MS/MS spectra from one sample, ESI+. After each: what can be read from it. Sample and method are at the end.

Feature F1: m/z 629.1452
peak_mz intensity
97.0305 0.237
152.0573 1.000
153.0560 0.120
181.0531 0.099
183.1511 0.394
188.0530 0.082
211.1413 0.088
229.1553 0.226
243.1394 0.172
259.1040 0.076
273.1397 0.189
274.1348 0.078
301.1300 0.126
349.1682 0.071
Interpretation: C20H26N10O12P+; most likely C20H25N10O12P as [M+H]+. No structure assigned. Observed at 415 s.
Chance of each structure for C20H25N10O12P [M+H]+: Nc1nc2c(ncn2C2OC(COP(=O)(O)OC3C(CO)OC(n4cnc5c(=O)[nH]c(N)nc54)C3O)C(O)C2O)c(=O)[nH]1 0.25; Nc1nc2c(ncn2C2OC(COP(=O)(O)OCC3OC(n4cnc5c(=O)[nH]c(N)nc54)C(O)C3O)C(O)C2O)c(=O)[nH]1 0.19; Nc1nc2c(ncn2C2OC(COP(=O)(O)OC3C(O)C(CO)OC3n3cnc4c(=O)[nH]c(N)nc43)C(O)C2O)c(=O)[nH]1 0.12; other 0.44
Fragment ions: 229.1553 C11H21N2O3+; 153.0560 C11H7N+•

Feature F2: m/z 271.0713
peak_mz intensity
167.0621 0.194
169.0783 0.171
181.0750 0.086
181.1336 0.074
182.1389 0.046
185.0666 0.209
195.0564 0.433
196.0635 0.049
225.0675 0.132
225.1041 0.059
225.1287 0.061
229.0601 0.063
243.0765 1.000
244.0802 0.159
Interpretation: Ion formula probably C14H11N2O4+. This scan alone may not settle the call. Observed at 416 s.

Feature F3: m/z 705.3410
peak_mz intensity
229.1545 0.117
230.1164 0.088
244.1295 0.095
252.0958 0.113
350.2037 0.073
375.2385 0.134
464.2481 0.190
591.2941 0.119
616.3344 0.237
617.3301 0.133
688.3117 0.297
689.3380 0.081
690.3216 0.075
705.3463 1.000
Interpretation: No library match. No formula scored well. Losses from the precursor: NH3 to 688.3117. Observed at 416 s.

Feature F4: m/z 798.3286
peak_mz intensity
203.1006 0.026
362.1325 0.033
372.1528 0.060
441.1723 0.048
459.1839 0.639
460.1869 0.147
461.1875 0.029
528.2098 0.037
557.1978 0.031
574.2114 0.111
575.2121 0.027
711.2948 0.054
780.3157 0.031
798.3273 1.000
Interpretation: C35H49N7NaO13+; most likely C35H49N7O13 as [M+Na]+. No structure assigned. Another ion of the same compound would help confirm this. Observed at 425 s.
Fragment ions: 798.3273 C35H49N7NaO13+ precursor; 780.3157 C35H47N7NaO12+ (H2O lost)

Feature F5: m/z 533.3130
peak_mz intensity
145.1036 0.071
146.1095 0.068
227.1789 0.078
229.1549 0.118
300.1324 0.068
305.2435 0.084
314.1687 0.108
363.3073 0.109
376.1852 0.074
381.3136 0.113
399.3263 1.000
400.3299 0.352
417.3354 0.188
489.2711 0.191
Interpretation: C27H49O8S+; most likely C27H48O8S as [M+H]+. No structure assigned. Likely class: Steroids and steroid derivatives. Observed at 436 s.
Chance of each structure for C27H48O8S [M+H]+: CC(C)C(O)CCC(C)C1CC(OS(=O)(=O)O)C2C3CC(O)C4(O)CC(O)CCC4(C)C3CCC12C 0.20; CC(C)C(CCC(C)C1CC(O)C2C3CC(O)C4(O)CC(O)CCC4(C)C3CCC12C)OS(=O)(=O)O 0.03; other 0.77
Fragment ions: 399.3263 C24H47O2S+; 227.1789 C17H23+; 145.1036 C8H17S+

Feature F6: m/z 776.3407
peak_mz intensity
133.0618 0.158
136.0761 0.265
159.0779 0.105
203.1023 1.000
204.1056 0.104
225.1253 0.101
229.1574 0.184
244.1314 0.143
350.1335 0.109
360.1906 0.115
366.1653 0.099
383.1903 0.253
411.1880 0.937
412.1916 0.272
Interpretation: C35H50N7O13+; most likely C35H49N7O13 as [M+H]+. No structure assigned. This scan alone may not settle the call. Observed at 459 s.
Fragment ions: 244.1314 C15H18NO2+; 229.1574 C16H21O+; 159.0779 C9H9N3+•; 136.0761 C8H10NO+

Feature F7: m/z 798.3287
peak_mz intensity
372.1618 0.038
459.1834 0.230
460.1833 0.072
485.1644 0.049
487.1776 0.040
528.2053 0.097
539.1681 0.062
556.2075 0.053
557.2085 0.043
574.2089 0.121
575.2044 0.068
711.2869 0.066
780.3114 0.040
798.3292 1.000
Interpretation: C35H49N7NaO13+; most likely C35H49N7O13 as [M+Na]+. No structure assigned. Another ion of the same compound would help confirm this. Observed at 462 s.
Fragment ions: 798.3292 C35H49N7NaO13+ precursor; 780.3114 C35H47N7NaO12+ (H2O lost)

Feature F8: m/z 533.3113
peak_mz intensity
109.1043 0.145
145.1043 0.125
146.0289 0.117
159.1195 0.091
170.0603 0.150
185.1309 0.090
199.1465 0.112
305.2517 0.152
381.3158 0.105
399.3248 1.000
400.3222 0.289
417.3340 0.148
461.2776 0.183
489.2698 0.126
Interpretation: C27H49O8S+; most likely C27H48O8S as [M+H]+. No structure assigned. Some main peaks are unassigned, so the spectrum may be mixed. Observed at 470 s.

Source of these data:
Organism: Staphylococcus aureus
Mass spectrometer: maXis
This injection: setting: anaerobic culture; method: C18 reversed phase, ESI positive, maXis Q-TOF; treatment: monoculture; medium: BHI liquid medium; strain: JE2; material: culture supernatant XAD16 extract
Project: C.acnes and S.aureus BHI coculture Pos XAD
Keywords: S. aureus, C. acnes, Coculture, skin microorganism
